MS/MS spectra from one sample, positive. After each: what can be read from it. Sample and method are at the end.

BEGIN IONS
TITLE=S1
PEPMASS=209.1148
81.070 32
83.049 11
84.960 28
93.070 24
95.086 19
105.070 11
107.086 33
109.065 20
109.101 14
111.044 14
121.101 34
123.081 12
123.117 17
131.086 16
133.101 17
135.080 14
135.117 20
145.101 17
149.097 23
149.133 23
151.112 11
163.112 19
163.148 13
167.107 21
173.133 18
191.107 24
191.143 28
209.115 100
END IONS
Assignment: C10H18NaO3+; most likely C10H18O3 as [M+Na]+. No structure assigned. RT 388 s.
Assigned peaks: 209.115 C10H18NaO3+ precursor; 167.107 C10H15O2+; 151.112 C10H15O+; 149.097 C10H13O+; 135.117 C10H15+; 135.080 C9H11O+; 133.101 C10H13+; 131.086 C10H11+; 123.117 C9H15+; 123.081 C8H11O+; 121.101 C9H13+; 111.044 C6H7O2+; 109.101 C8H13+; 109.065 C7H9O+; 107.086 C8H11+; 105.070 C8H9+; 95.086 C7H11+; 93.070 C7H9+; 83.049 C5H7O+; 81.070 C6H9+

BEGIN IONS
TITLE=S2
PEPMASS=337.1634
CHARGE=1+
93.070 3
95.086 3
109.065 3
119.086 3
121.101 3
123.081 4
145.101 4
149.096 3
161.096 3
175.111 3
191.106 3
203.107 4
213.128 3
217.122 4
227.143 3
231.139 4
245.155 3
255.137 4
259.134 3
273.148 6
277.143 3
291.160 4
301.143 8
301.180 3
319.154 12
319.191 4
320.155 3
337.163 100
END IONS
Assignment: Mass differences fit H2O to 319.154, 2 H2O to 301.143, C2H4O2 to 277.143, CH2O2 + H2O to 273.148. Fragments with one fitting formula: 149.096 C10H13O+, 145.101 C11H13+, 123.081 C8H11O+, 121.101 C9H13+, 119.086 C9H11+, 109.065 C7H9O+, 95.086 C7H11+, 93.070 C7H9+. Ranked ion formulas (unconfirmed): C17H22N4NaO2+ 0.11. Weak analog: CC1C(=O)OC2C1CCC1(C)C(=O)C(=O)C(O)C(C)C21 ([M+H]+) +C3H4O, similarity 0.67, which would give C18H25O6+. RT 389 s.

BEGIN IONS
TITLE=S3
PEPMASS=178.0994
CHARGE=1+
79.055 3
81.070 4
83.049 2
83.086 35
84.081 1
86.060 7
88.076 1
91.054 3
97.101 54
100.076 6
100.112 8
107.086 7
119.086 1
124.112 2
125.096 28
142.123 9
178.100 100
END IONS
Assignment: [M+H]+ of C8H16ClNO; best candidate, uncertain: 8-chlorooctanamide, NC(=O)CCCCCCCCl. RT 392 s.
Assigned peaks: 178.100 C8H17ClNO+ precursor; 142.123 C8H16NO+; 100.112 C6H14N+; 100.076 C5H10NO+; 97.101 C7H13+; 86.060 C4H8NO+; 83.086 C6H11+; 81.070 C6H9+; 79.055 C6H7+
Structure candidates for C8H16ClNO [M+H]+, most likely first: 8-chlorooctanamide, NC(=O)CCCCCCCCl, p=0.64; none of these, p=0.36

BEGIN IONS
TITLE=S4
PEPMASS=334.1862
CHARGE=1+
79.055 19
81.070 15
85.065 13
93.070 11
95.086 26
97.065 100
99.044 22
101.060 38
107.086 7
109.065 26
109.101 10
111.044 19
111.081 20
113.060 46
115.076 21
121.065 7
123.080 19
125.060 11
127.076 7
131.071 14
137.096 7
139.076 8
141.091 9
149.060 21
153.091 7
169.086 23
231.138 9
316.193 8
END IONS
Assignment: C15H28NO7+; most likely C15H24O7 as [M+NH4]+. No structure assigned. RT 408 s.
Assigned peaks: 169.086 C9H13O3+; 153.091 C9H13O2+; 149.060 C9H9O2+; 141.091 C8H13O2+; 139.076 C8H11O2+; 137.096 C9H13O+; 131.071 C6H11O3+; 127.076 C7H11O2+; 125.060 C7H9O2+; 123.080 C8H11O+; 121.065 C8H9O+; 115.076 C6H11O2+; 113.060 C6H9O2+; 111.081 C7H11O+; 111.044 C6H7O2+; 109.101 C8H13+; 109.065 C7H9O+; 107.086 C8H11+; 101.060 C5H9O2+; 99.044 C5H7O2+; 97.065 C6H9O+; 95.086 C7H11+; 93.070 C7H9+; 85.065 C5H9O+; 81.070 C6H9+; 79.055 C6H7+
Structure candidates for C15H24O7 [M+NH4]+, most likely first: CC1(C)OCC(C2OC(C)(C)OC2C2OC(C)(C)OC2=O)O1, p=0.11; none of these, p=0.89

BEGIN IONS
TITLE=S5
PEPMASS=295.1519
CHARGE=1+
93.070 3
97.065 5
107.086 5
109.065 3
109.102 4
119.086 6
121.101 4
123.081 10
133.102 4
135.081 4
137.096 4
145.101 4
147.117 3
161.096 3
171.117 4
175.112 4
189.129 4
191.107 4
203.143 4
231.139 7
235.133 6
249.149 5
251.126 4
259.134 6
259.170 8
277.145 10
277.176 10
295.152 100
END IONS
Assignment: C14H24NaO5+; most likely C14H24O5 as [M+Na]+. No structure assigned. Another ion of the same compound would help confirm this. RT 420 s.
Assigned peaks: 295.152 C14H24NaO5+ precursor; 251.126 C12H20NaO4+; 235.133 C14H19O3+; 203.143 C14H19O+; 191.107 C12H15O2+; 189.129 C13H17O+; 175.112 C12H15O+; 171.117 C13H15+; 161.096 C11H13O+; 147.117 C11H15+; 145.101 C11H13+; 137.096 C9H13O+; 135.081 C9H11O+; 133.102 C10H13+; 123.081 C8H11O+; 121.101 C9H13+; 119.086 C9H11+; 109.102 C8H13+; 109.065 C7H9O+; 107.086 C8H11+; 97.065 C6H9O+; 93.070 C7H9+

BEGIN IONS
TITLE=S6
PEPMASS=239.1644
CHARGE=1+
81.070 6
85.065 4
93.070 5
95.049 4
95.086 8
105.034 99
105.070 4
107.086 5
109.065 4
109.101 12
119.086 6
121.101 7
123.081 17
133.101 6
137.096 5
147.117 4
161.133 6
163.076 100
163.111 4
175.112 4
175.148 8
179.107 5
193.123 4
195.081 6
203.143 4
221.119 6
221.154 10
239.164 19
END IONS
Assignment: C14H23O3+; most likely C14H22O3 as [M+H]+. No structure assigned. RT 425 s.
Assigned peaks: 239.164 C14H23O3+ precursor; 221.154 C14H21O2+; 179.107 C11H15O2+; 175.148 C13H19+; 161.133 C12H17+; 147.117 C11H15+; 137.096 C9H13O+; 133.101 C10H13+; 123.081 C8H11O+; 121.101 C9H13+; 119.086 C9H11+; 109.101 C8H13+; 107.086 C8H11+; 105.034 C7H5O+; 95.086 C7H11+; 93.070 C7H9+; 81.070 C6H9+

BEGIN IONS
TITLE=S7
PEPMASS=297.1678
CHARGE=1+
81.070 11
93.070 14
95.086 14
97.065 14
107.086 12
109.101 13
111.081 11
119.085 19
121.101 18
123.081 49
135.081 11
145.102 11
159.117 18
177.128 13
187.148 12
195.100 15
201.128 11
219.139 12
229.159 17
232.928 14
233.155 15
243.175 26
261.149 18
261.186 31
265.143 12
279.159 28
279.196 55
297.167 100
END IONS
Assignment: C14H26NaO5+; most likely C14H26O5 as [M+Na]+. No structure assigned. Another ion of the same compound would help confirm this. RT 433 s.
Assigned peaks: 297.167 C14H26NaO5+ precursor; 201.128 C14H17O+; 195.100 C9H16NaO3+; 177.128 C12H17O+; 159.117 C12H15+; 145.102 C11H13+; 135.081 C9H11O+; 123.081 C8H11O+; 121.101 C9H13+; 119.085 C9H11+; 111.081 C7H11O+; 109.101 C8H13+; 107.086 C8H11+; 97.065 C6H9O+; 95.086 C7H11+; 93.070 C7H9+; 81.070 C6H9+

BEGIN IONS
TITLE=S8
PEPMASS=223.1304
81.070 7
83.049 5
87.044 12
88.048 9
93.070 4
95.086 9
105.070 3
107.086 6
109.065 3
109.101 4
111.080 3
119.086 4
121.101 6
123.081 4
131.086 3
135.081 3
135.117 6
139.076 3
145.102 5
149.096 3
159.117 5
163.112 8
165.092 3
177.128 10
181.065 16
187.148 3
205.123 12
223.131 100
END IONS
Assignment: C11H20NaO3+; most likely C11H20O3 as [M+Na]+. No structure assigned. Another ion of the same compound would help confirm this. RT 434 s.
Assigned peaks: 223.131 C11H20NaO3+ precursor; 163.112 C11H15O+; 149.096 C10H13O+; 145.102 C11H13+; 139.076 C8H11O2+; 135.117 C10H15+; 135.081 C9H11O+; 131.086 C10H11+; 123.081 C8H11O+; 121.101 C9H13+; 119.086 C9H11+; 111.080 C7H11O+; 109.101 C8H13+; 109.065 C7H9O+; 107.086 C8H11+; 105.070 C8H9+; 95.086 C7H11+; 93.070 C7H9+; 87.044 C4H7O2+; 83.049 C5H7O+; 81.070 C6H9+

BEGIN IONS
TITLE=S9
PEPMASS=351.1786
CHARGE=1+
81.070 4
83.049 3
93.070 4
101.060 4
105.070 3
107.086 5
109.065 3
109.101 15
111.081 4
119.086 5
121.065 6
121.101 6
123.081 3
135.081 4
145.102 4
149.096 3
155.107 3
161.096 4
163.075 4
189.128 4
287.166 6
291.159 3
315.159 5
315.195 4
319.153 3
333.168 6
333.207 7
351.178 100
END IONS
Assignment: Mass differences fit H2O to 333.168, CH4O to 319.153, C2H4O2 to 291.159. Fragments with one fitting formula: 155.107 C9H15O2+, 149.096 C10H13O+, 145.102 C11H13+, 135.081 C9H11O+, 123.081 C8H11O+, 121.101 C9H13+, 121.065 C8H9O+, 119.086 C9H11+, 111.081 C7H11O+, 109.101 C8H13+, 109.065 C7H9O+, 107.086 C8H11+, 105.070 C8H9+, 101.060 C5H9O2+, 93.070 C7H9+, 83.049 C5H7O+, 81.070 C6H9+. RT 438 s.

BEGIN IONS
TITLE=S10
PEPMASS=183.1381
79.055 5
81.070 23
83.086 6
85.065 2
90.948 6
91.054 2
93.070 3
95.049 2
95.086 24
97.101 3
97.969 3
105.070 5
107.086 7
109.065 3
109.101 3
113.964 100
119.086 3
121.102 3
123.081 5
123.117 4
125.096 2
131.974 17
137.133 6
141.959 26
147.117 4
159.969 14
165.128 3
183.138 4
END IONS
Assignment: C11H19O2+; most likely C11H18O2 as [M+H]+. No structure assigned. Some main peaks are unassigned, so the spectrum may be mixed. RT 438 s.

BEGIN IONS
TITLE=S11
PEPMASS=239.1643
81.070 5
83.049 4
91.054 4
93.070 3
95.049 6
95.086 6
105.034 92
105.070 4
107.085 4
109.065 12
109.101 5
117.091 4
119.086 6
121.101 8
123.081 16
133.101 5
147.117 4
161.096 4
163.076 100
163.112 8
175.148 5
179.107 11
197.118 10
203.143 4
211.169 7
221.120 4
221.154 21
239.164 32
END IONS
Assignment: C14H23O3+; most likely C14H22O3 as [M+H]+. No structure assigned. RT 454 s.
Assigned peaks: 239.164 C14H23O3+ precursor; 221.154 C14H21O2+; 211.169 C13H23O2+; 203.143 C14H19O+; 197.118 C11H17O3+; 179.107 C11H15O2+; 175.148 C13H19+; 163.112 C11H15O+; 133.101 C10H13+; 123.081 C8H11O+; 121.101 C9H13+; 119.086 C9H11+; 109.101 C8H13+; 109.065 C7H9O+; 107.085 C8H11+; 105.070 C8H9+; 105.034 C7H5O+; 95.086 C7H11+; 95.049 C6H7O+; 83.049 C5H7O+; 81.070 C6H9+

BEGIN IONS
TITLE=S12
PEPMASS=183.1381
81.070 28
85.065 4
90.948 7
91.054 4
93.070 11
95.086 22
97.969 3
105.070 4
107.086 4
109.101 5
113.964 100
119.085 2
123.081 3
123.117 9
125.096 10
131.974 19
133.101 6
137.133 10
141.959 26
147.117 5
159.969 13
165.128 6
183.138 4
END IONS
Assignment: C11H19O2+; most likely C11H18O2 as [M+H]+. No structure assigned. Some main peaks are unassigned, so the spectrum may be mixed. RT 462 s.

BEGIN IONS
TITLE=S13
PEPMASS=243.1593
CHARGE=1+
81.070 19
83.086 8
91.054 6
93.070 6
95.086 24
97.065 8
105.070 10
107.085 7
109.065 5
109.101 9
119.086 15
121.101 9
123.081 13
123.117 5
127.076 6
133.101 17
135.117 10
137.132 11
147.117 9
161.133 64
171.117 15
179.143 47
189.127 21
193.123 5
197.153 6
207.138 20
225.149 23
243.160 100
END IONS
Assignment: A weak lead: FA 13:2;O2, C13H22O4, [M+H]+. RT 469 s.
Assigned peaks: 243.160 C13H23O4+ precursor; 225.149 C13H21O3+; 207.138 C13H19O2+; 197.153 C12H21O2+; 193.123 C12H17O2+; 189.127 C13H17O+; 179.143 C12H19O+; 171.117 C13H15+; 161.133 C12H17+; 147.117 C11H15+; 137.132 C10H17+; 135.117 C10H15+; 133.101 C10H13+; 127.076 C7H11O2+; 123.117 C9H15+; 123.081 C8H11O+; 121.101 C9H13+; 119.086 C9H11+; 109.101 C8H13+; 109.065 C7H9O+; 107.085 C8H11+; 105.070 C8H9+; 97.065 C6H9O+; 95.086 C7H11+; 93.070 C7H9+; 91.054 C7H7+; 83.086 C6H11+; 81.070 C6H9+

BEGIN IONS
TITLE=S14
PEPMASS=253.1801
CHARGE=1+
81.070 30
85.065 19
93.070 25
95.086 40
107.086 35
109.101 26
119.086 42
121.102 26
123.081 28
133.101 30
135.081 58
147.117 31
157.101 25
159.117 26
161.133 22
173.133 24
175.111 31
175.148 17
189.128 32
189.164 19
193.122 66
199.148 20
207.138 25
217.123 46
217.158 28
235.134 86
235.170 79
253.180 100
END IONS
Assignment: C15H25O3+; most likely C15H24O3 as [M+H]+. No structure assigned. RT 477 s.
Assigned peaks: 253.180 C15H25O3+ precursor; 235.170 C15H23O2+; 217.158 C15H21O+; 207.138 C13H19O2+; 199.148 C15H19+; 193.122 C12H17O2+; 189.164 C14H21+; 189.128 C13H17O+; 175.148 C13H19+; 175.111 C12H15O+; 173.133 C13H17+; 161.133 C12H17+; 159.117 C12H15+; 157.101 C12H13+; 147.117 C11H15+; 135.081 C9H11O+; 133.101 C10H13+; 123.081 C8H11O+; 121.102 C9H13+; 119.086 C9H11+; 109.101 C8H13+; 107.086 C8H11+; 95.086 C7H11+; 93.070 C7H9+; 85.065 C5H9O+; 81.070 C6H9+

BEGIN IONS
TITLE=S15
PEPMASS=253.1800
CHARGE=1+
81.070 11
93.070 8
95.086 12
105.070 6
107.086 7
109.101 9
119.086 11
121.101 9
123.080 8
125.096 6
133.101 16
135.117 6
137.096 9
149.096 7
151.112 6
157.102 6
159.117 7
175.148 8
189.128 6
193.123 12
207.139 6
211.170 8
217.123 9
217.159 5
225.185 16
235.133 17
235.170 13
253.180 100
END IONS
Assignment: Ion formula C15H25O3+; adduct and structure open. RT 484 s.
Assigned peaks: 253.180 C15H25O3+ precursor; 235.170 C15H23O2+; 225.185 C14H25O2+; 217.159 C15H21O+; 211.170 C13H23O2+; 207.139 C13H19O2+; 193.123 C12H17O2+; 189.128 C13H17O+; 175.148 C13H19+; 159.117 C12H15+; 157.102 C12H13+; 151.112 C10H15O+; 149.096 C10H13O+; 137.096 C9H13O+; 135.117 C10H15+; 133.101 C10H13+; 125.096 C8H13O+; 123.080 C8H11O+; 121.101 C9H13+; 119.086 C9H11+; 109.101 C8H13+; 107.086 C8H11+; 105.070 C8H9+; 95.086 C7H11+; 93.070 C7H9+; 81.070 C6H9+

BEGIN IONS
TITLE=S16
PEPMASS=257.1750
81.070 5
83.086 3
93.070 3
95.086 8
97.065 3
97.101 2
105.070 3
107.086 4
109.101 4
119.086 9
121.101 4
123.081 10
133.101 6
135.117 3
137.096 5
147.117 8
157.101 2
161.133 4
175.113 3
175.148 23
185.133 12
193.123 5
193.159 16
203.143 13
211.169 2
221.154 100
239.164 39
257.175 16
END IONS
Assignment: A weak lead: FA 14:2;O2, C14H24O4, [M+H]+. RT 487 s.
Assigned peaks: 257.175 C14H25O4+ precursor; 239.164 C14H23O3+; 221.154 C14H21O2+; 203.143 C14H19O+; 193.159 C13H21O+; 193.123 C12H17O2+; 185.133 C14H17+; 175.148 C13H19+; 147.117 C11H15+; 137.096 C9H13O+; 133.101 C10H13+; 123.081 C8H11O+; 121.101 C9H13+; 119.086 C9H11+; 109.101 C8H13+; 95.086 C7H11+; 81.070 C6H9+

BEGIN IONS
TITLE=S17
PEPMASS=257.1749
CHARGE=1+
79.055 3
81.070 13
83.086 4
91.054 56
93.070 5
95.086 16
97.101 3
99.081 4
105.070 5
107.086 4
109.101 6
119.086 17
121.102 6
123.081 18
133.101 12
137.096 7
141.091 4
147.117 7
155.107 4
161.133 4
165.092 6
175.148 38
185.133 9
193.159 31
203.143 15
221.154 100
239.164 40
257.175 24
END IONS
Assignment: A weak lead: FA 14:2;O2, C14H24O4, [M+H]+. RT 497 s.
Assigned peaks: 257.175 C14H25O4+ precursor; 239.164 C14H23O3+; 221.154 C14H21O2+; 203.143 C14H19O+; 193.159 C13H21O+; 185.133 C14H17+; 175.148 C13H19+; 161.133 C12H17+; 147.117 C11H15+; 137.096 C9H13O+; 133.101 C10H13+; 123.081 C8H11O+; 121.102 C9H13+; 119.086 C9H11+; 109.101 C8H13+; 105.070 C8H9+; 95.086 C7H11+; 93.070 C7H9+; 91.054 C7H7+; 83.086 C6H11+; 81.070 C6H9+

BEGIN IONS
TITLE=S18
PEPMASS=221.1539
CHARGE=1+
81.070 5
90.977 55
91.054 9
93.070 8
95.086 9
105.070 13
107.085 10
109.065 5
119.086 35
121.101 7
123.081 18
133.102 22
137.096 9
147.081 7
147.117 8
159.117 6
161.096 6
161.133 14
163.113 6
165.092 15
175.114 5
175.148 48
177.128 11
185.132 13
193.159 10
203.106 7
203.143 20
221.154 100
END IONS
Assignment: Ion formula C14H21O2+; adduct and structure open. RT 500 s.
Assigned peaks: 221.154 C14H21O2+ precursor; 203.143 C14H19O+; 193.159 C13H21O+; 185.132 C14H17+; 177.128 C12H17O+; 175.148 C13H19+; 165.092 C10H13O2+; 163.113 C11H15O+; 161.133 C12H17+; 161.096 C11H13O+; 159.117 C12H15+; 147.117 C11H15+; 147.081 C10H11O+; 137.096 C9H13O+; 133.102 C10H13+; 123.081 C8H11O+; 121.101 C9H13+; 119.086 C9H11+; 109.065 C7H9O+; 107.085 C8H11+; 105.070 C8H9+; 95.086 C7H11+; 93.070 C7H9+; 91.054 C7H7+; 81.070 C6H9+

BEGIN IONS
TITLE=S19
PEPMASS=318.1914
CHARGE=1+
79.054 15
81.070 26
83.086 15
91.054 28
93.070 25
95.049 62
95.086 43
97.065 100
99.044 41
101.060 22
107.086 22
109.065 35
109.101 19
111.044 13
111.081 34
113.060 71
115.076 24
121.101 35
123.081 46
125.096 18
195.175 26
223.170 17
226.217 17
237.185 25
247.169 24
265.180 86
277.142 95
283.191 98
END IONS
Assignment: C15H28NO6+; most likely C15H24O6 as [M+NH4]+. No structure assigned. This scan alone may not settle the call. RT 503 s.
Assigned peaks: 223.170 C14H23O2+; 195.175 C13H23O+; 125.096 C8H13O+; 123.081 C8H11O+; 121.101 C9H13+; 115.076 C6H11O2+; 113.060 C6H9O2+; 111.081 C7H11O+; 111.044 C6H7O2+; 109.101 C8H13+; 109.065 C7H9O+; 107.086 C8H11+; 101.060 C5H9O2+; 99.044 C5H7O2+; 97.065 C6H9O+; 95.086 C7H11+; 95.049 C6H7O+; 93.070 C7H9+; 91.054 C7H7+; 83.086 C6H11+; 81.070 C6H9+; 79.054 C6H7+

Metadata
Source given for the study: environmental samples
Acquired on: Q Exactive
Sample metadata: material: surface seawater dissolved organic matter; extract: solid phase extraction (PPL); setting: pier surface seawater
Data set: DOM Inter-Lab LC-MS/MS study - SIO DOM sample
